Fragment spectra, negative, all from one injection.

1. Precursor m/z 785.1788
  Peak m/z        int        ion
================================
   59.0124         48
  119.0334         49
  151.0023        164
  178.9974         81
  243.0293        145 C13H7O5-
  255.0292        230
  271.0245        519
  299.0182         68
  300.0276        999 C15H8O7-•
  301.0343        422
  499.2308         55
  609.1454        584 C27H29O16-
  610.1481        126
  785.1782        362 precursor
Best ion formula, uncertain: C33H37O22-. CE 27.5.
Structure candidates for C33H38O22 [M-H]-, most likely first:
  CC1OC(OCC2OC(Oc3c(-c4ccc(O)c(OC5OC(C(=O)O)C(O)C(O)C5O)c4)oc4cc(O)cc(O)c4c3=O)C(O)C(O)C2O)C(O)C(O)C1O 16%
  something else 84%

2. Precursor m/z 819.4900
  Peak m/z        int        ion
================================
   59.0125        100
   71.0124         84
  111.0804        105
  195.1382         99 C12H19O2-
  197.1176        257 C11H17O3-
  209.1177         86 C12H17O3-
  245.1908         86 C17H25O-
  253.0926        296 C9H17O8-
  289.1808        462 C18H25O3-
  291.1966        634 C18H27O3-
  293.2121        999 C18H29O3-
  294.2151         85
  307.1913        428 C18H27O4-
  309.2071        340 C18H29O4-
Best ion formula, uncertain: C45H71O13-. CE 27.5.

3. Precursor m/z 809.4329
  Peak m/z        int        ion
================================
   59.0125        267
   71.0125         84
  165.1277         60 C11H17O-
  195.1382        126
  205.1232        111 C13H17O2-
  209.1175        180 C12H17O3-
  223.1335        999 C13H19O3-
  224.1369         75
  253.0932         95 C9H17O8-
  263.2014         77 C17H27O2-
  289.1812        119 C18H25O3-
  307.1915        381 C18H27O4-
  459.2234         99 C22H35O10-
  543.2812         66 C27H43O11-
Best ion formula, uncertain: C42H65O15-. CE 27.5.

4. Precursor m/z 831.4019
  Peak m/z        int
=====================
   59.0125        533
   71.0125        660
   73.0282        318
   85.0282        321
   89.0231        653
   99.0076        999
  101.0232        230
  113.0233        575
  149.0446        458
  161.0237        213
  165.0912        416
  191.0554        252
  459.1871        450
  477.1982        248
Composition C40H63O18-; not identified further. CE 27.5.

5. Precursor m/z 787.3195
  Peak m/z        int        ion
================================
   59.0125        235
   61.9870        854
   71.0125        260
  113.0234        135 C3H3N3O2-•
  122.0600        211 C5H6N4-•
  134.0601        445 C6H6N4-•
  277.0985        113 C17H13N2O2-
  279.1140        156 C17H15N2O2-
  305.0936        165 C18H13N2O3-
  632.2255        129 C33H34N3O10-
  664.2512        999 C34H38N3O11-
  665.2550        195
  755.2926        425 C40H43N4O11- (CH4O lost)
  787.3184        502 precursor
Best ion formula, uncertain: C41H47N4O12-. CE 27.5.

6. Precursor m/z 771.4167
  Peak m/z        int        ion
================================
   59.0125        250
   71.0125        534
   88.9868        355
  171.1019        999 C9H15O3-
  197.1175        232 C11H17O3-
  201.1125        422 C10H17O4-
  207.1019        443 C12H15O3-
  209.1178        634 C12H17O3-
  215.1284        193 C11H19O4-
  225.1129        636 C12H17O4-
  253.0926        356 C9H17O8-
  291.1967        575 C18H27O3-
  309.2072        944 C18H29O4-
  771.4173        251 precursor
Best ion formula, uncertain: C39H63O15-. CE 27.5.

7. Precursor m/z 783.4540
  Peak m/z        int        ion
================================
   59.0125         69
  101.0232         50
  171.1019         87 C9H15O3-
  193.1228         60 C12H17O2-
  195.1384        108 C12H19O2-
  205.1228        100 C13H17O2-
  223.1335        999 C13H19O3-
  224.1368         66
  225.1492         85 C13H21O3-
  235.0820        103 C9H15O7-
  253.0926        136 C9H17O8-
  341.2331        672 C19H33O5-
  342.2365         70
  459.2237        144 C22H35O10-
Best ion formula, uncertain: C41H67O14-. CE 27.5.

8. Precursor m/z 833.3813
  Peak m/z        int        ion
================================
   59.0125        346
   71.0125        247
   89.0231        191
  101.0232        146
  109.0648        299
  161.0236        123  C9H5O3-
  163.1120        236 C11H15O-
  207.1020        721 C12H15O3-
  209.1177        999 C12H17O3-
  225.1127        406 C12H17O4-
  397.1346        268 C15H25O12-
  797.3606        135 C39H57O17- (2 H2O lost)
  815.3696        213 C39H59O18- (H2O lost)
  833.3826        321 precursor
Best ion formula, uncertain: C39H61O19-. CE 27.5.

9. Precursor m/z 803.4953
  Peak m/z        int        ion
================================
   59.0125         62
   71.0125         44
   89.0231         32
  101.0232         44
  111.0805         91
  195.1385        131 C12H19O2-
  223.1335         50 C13H19O3-
  253.0927        181 C9H17O8-
  275.2016         53 C18H27O2-
  291.1967        999 C18H27O3-
  292.2002         96
  293.2123        890 C18H29O3-
  294.2156         83
  527.2855         58 C27H43O10-
Best ion formula, uncertain: C45H71O12-. CE 27.5.

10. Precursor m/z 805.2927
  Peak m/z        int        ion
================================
  137.0234        283
  151.0028        130
  165.0184        999
  166.0262        370
  179.0342        267  C9H7O4-
  180.0421        630 C9H8O4-•
  181.0499        454  C9H9O4-
  195.0656        842 C10H11O4-
  210.0527        150 C10H10O5-•
  225.0763        655 C11H13O5-
  417.1555        558 C22H25O8-
  595.2189        530 C32H35O11-
  596.2227        100
  643.2384        246 C33H39O13-
Composition C39H49O18-; not identified further. CE 27.5.

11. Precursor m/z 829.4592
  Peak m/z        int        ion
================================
   59.0125        147
   61.9870        821
   71.0125         96
   85.0283         95
  171.1020        254 C9H15O3-
  195.1382        104 C12H19O2-
  223.1335        999 C13H19O3-
  235.0822        124 C9H15O7-
  253.0931        208 C9H17O8-
  309.2076        112 C18H29O4-
  327.2175        795 C18H31O5-
  328.2212         99
  459.2247        247 C22H35O10-
  563.3079        100 C27H47O12-
Best ion formula, uncertain: C42H69O16-. CE 27.5.

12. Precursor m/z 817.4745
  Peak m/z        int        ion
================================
   59.0126         75
   61.9870        118
   71.0489         84
   95.0491         81
  109.0648         62
  195.1388         77 C12H19O2-
  223.1335         86 C13H19O3-
  243.1753         61 C17H23O-
  253.0930        198 C9H17O8-
  287.1654        441 C18H23O3-
  293.2124        999 C18H29O3-
  294.2164         89
  305.1758        931 C18H25O4-
  306.1795         78
Best ion formula, uncertain: C45H69O13-. CE 27.5.

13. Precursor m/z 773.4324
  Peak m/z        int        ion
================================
   71.0125         48
   85.0282         53
  101.0233         48
  171.1018        171 C9H15O3-
  209.1177        999 C12H17O3-
  210.1209         61
  211.1335         78 C12H19O3-
  227.1284        133 C12H19O4-
  229.1439         64 C12H21O4-
  235.0818         87 C9H15O7-
  253.0925        190 C9H17O8-
  309.2068         72 C18H29O4-
  327.2175        622 C18H31O5-
  328.2213         57
Best ion formula, uncertain: C39H65O15-. CE 27.5.

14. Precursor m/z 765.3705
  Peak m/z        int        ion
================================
   59.0125         64
   71.0125         31
   71.0489         23
   73.0281         47
  101.0233         33
  437.3059         99 C29H41O3-
  455.3159         69 C29H43O4-
  499.3060         96 C30H43O6-
  517.3170        549 C30H45O7-
  518.3204         83
  559.3270        265 C32H47O8-
  560.3317         47
  721.3804        999 C38H57O13- (CO2 lost)
  722.3837        255
Best ion formula, uncertain: C39H57O15-. CE 27.5.

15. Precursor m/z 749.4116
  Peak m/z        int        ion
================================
   59.0125         75
   71.0125         67
   72.9918         84
  109.0648         90
  167.1069         49 C10H15O2-
  195.1385        121 C12H19O2-
  205.1229        113 C13H17O2-
  223.1336        906 C13H19O3-
  224.1367         54
  235.0820         49 C9H15O7-
  253.0930        112 C9H17O8-
  289.1810        999 C18H25O3-
  290.1847         87
  459.2238         76 C22H35O10-
Best ion formula, uncertain: C40H61O13-. CE 27.5.

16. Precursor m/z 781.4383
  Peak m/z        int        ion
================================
   59.0125        172
   61.9871         88
   71.0125         98
   80.9639        277
   97.0283         80
   99.0076         96
  181.1227        174 C11H17O2-
  207.1020        538 C12H15O3-
  225.0070         84
  225.1127        999 C12H17O4-
  243.1233        100 C12H19O5-
  277.2171        843 C18H29O2-
  461.2028        390 C21H33O11-
  721.4166        293 C39H61O12- (C2H4O2 lost)
Best ion formula, uncertain: C41H65O14-. CE 27.5.

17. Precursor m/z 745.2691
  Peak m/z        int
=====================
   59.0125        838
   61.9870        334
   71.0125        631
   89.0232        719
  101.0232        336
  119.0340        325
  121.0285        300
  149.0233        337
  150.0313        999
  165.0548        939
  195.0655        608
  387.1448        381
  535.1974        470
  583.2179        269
Precursor loses C6H10O5 to 583.2179. Low-mass fragments fit 150.0313 C6H4N3O2-. CE 27.5.

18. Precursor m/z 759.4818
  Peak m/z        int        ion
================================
   59.0125        105
   78.9578        713
  152.9948        819
  171.0057         94 C3H8O6P-
  195.1384        355 C12H19O2-
  227.0329         65 C6H12O7P-
  253.2178        266 C16H29O2-
  255.2328        489 C16H31O2-
  277.2162        190
  293.2116        149 C18H29O3-
  295.2278        874 C18H31O3-
  522.2534         84
  523.2671        999 C24H44O10P-
  759.4809        974 precursor
Ion C40H72O11P-, likely [M-H]- of C40H73O11P; structure open. Likely class: Glycerophospholipids. CE 27.5.

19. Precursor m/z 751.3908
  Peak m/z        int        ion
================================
   59.0125        175
  109.0647        241
  163.1119        173
  197.1176        184 C11H17O3-
  207.1020        639 C12H15O3-
  209.1177        196 C12H17O3-
  223.1335        999 C13H19O3-
  225.1128        275 C12H17O4-
  253.0927        278 C9H17O8-
  289.1810        276 C18H25O3-
  291.1965        185 C18H27O3-
  307.1915        274 C18H27O4-
  309.2071        558 C18H29O4-
  751.3915        227 precursor
Best ion formula, uncertain: C39H59O14-. CE 27.5.

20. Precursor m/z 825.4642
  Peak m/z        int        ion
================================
   59.0125        202
   71.0126         40
  179.1435         40 C12H19O-
  195.1385         92 C12H19O2-
  197.1174         67
  205.1225         94 C13H17O2-
  223.1335        999 C13H19O3-
  224.1371         52
  235.0821         32
  253.0925        134 C9H17O8-
  291.1965        106 C18H27O3-
  323.2226        741 C19H31O4-
  324.2259         73
  459.2234        138 C22H35O10-
Best ion formula, uncertain: C43H69O15-. CE 27.5.
Structure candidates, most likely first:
  Saikosaponin A, CC1OC(OC2CCC3(C)C(CCC4(C)C3C=CC35OCC6(CCC(C)(C)CC63)C(O)CC45C)C2(C)CO)C(O)C(OC2OC(CO)C(O)C(O)C2O)C1O as [M+HCOO]- 9%
  Astragaloside II, CC(=O)OC1C(OC2CCC34CC35CCC3(C)C(C6(C)CCC(C(C)(C)O)O6)C(O)CC3(C)C5CC(OC3OC(CO)C(O)C(O)C3O)C4C2(C)C)OCC(O)C1O as [M-H]- 4%
  something else 87%

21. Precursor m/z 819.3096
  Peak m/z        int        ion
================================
   59.0125        106
   61.9871         68
   71.0126        100
  108.0206        152 C4H2N3O-
  136.0758        119 C6H8N4-•
  152.0106        184
  167.0342        105
  214.1234        119 C14H16NO-
  241.0977        105 C14H13N2O2-
  242.1055        171 C14H14N2O2-•
  257.1294        920 C15H17N2O2-
  301.1194        999 C16H17N2O4-
  302.1227        102
  517.1827        192 C25H29N2O10-
Ion C41H47N4O14-, likely [M-H]- of C41H48N4O14; structure open. CE 27.5.
Structure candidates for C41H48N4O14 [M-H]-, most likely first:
  COC(=O)C1C(=O)c2c([nH]c(Cc3[nH]c(C=O)c(C)c3CCOC3OC(CO)C(O)C(O)C3O)c2C)C1c1[nH]c(C=C2NC(=O)C(C3CO3)=C2C)c(C)c1CCC(=O)O (in silico) 11%
  something else 89%

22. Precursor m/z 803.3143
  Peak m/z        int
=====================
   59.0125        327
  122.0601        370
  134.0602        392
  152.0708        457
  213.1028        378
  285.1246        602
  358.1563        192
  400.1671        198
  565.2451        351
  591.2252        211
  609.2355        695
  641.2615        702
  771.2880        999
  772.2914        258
Precursor loses CH4O to 771.2880, C6H10O5 to 641.2615. CE 27.5.

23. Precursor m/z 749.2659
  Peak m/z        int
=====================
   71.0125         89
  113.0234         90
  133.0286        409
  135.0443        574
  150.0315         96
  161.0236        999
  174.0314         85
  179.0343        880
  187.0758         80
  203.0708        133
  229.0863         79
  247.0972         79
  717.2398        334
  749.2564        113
Precursor loses CH4O to 717.2398. Low-mass fragments fit 150.0315 C6H4N3O2-. CE 27.5.

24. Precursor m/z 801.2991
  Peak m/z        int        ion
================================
   59.0125        766
   61.9870        729
   71.0125        652
   85.0283        191
   89.0232        365
  101.0232        288
  113.0234        214 C3H3N3O2-•
  134.0600        291 C6H6N4-•
  161.0236        289
  190.0502        272 C10H8NO3-
  207.1383        209
  283.1086        257 C16H15N2O3-
  621.3274        999
  769.2729        732 C40H41N4O12- (CH4O lost)
Best ion formula, uncertain: C41H45N4O13-. CE 27.5.

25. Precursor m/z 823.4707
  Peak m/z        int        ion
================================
   59.0125        198
   71.0125        182
  125.0962        459
  171.1019        275 C9H15O3-
  187.0969        229 C9H15O4-
  211.1334        211 C12H19O3-
  253.0927        398 C9H17O8-
  255.2328        255 C16H31O2-
  277.2172        760 C18H29O2-
  293.2123        279 C18H29O3-
  309.2072        287 C18H29O4-
  311.2229        242 C18H31O4-
  327.2177        999 C18H31O5-
  823.4697        738 precursor
Best ion formula, uncertain: C40H71O17-. CE 27.5.

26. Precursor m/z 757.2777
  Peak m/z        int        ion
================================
   59.0125        206
   71.0125        250
   73.0282        118
   75.0074        268
   85.0281        120
   89.0232        151
   99.0076        518
  101.0232         77
  113.0236        163  C5H5O3-
  131.0338         51
  149.0445         48
  152.0104         72
  191.0552         76
  757.2758        999 precursor
Best ion formula, uncertain: C39H43Cl2N8O4-. CE 27.5.

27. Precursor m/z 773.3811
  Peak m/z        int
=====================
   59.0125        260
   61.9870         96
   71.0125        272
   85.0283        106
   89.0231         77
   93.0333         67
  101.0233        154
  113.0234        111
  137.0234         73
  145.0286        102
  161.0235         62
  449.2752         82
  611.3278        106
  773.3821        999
Precursor loses C12H20O10 to 449.2752. CE 27.5.

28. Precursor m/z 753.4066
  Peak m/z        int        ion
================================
   59.0126        145
   71.0126        141
   96.9590        162
  111.0442        130
  171.1019        431 C9H15O3-
  205.0867        151 C12H13O3-
  223.0974        385 C12H15O4-
  223.1328        133
  253.0927        227 C9H17O8-
  265.1477        252
  293.2124        999 C18H29O3-
  294.2158        133
  735.3938        143
  753.4086        205 precursor
Ion C39H61O14-, likely [M-H]- of C39H62O14; structure open. CE 27.5.

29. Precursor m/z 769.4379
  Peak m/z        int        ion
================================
   59.0125        142
   61.9870         99
   71.0126         58
  169.1226         50 C10H17O2-
  195.1378         62
  197.1177        999 C11H17O3-
  198.1218         61
  223.1329         55
  253.0927        161 C9H17O8-
  275.2011         38
  293.2123        665 C18H29O3-
  294.2150         53
  433.2101         66
  769.4279         47
Best ion formula, uncertain: C40H65O14-. CE 27.5.

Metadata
Organism listed for the study: Catalpa ovata
MS platform: Q Exactive
Title: Reference metabolome of Catalpa ovata, several tissues, redundant spectra removed
